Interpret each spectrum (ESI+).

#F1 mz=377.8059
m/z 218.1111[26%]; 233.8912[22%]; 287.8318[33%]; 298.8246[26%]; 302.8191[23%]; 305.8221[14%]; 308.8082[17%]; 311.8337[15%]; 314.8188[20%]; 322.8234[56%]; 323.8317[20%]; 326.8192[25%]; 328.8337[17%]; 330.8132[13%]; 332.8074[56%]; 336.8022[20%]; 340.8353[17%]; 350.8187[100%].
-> Reads as inorganic or metal-containing ion. (p = 0.65). Eluted at 994 s.

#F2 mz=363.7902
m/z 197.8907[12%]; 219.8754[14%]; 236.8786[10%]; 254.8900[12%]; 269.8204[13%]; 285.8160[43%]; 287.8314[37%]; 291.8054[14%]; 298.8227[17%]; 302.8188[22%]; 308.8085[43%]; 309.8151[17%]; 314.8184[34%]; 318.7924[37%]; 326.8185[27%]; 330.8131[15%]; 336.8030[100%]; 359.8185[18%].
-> Reads as inorganic or metal-containing ion. (p = 0.80). Eluted at 994 s.

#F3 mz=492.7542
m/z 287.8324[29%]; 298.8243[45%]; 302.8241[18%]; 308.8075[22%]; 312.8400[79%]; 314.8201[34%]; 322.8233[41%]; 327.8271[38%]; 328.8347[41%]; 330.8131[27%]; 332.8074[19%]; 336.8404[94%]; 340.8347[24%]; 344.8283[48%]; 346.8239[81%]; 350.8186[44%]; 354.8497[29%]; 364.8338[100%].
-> Reads as inorganic or metal-containing ion. (p = 0.65). Eluted at 995 s.

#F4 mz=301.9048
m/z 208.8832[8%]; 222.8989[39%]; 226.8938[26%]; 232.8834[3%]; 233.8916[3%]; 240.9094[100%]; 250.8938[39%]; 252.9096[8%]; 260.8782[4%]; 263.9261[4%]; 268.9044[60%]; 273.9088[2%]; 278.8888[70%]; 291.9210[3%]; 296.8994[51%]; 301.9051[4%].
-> Reads as inorganic or metal-containing ion. (p = 0.80). Eluted at 995 s.

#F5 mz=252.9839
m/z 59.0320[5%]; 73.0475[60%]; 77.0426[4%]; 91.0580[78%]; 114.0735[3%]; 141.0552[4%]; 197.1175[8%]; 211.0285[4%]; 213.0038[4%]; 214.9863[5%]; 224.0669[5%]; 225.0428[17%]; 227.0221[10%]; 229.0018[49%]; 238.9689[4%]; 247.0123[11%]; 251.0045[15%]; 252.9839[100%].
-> Reads as metal adduct ion. (p = 0.91). Eluted at 1034 s.

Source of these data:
Mass spectrometer: Q Exactive HF
Run details: run type: blank
Study: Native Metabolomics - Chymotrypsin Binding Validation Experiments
